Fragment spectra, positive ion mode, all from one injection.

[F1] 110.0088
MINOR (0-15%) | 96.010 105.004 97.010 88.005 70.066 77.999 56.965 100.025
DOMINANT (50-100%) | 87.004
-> Reads as magnesium adduct ion (MgC3H4NO2+). Estimated probability 0.94. RT 206 s.

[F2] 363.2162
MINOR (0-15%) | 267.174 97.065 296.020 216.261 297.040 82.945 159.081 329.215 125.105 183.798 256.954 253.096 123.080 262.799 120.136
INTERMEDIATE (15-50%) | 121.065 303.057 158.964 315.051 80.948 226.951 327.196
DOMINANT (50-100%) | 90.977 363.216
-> Composition C21H31O5+; not identified further. This scan alone may not settle the call. Some main peaks are unassigned, so the spectrum may be mixed. RT 207 s.

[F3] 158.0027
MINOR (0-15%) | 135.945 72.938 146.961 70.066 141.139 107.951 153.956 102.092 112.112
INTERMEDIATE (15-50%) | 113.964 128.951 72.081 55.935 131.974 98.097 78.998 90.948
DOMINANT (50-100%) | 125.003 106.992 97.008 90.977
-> No annotation. RT 207 s.

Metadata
Species: Homo sapiens
Acquired on: Q Exactive
Study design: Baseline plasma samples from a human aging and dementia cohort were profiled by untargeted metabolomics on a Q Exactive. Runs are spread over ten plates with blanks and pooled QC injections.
Sample: material: blood plasma
Study: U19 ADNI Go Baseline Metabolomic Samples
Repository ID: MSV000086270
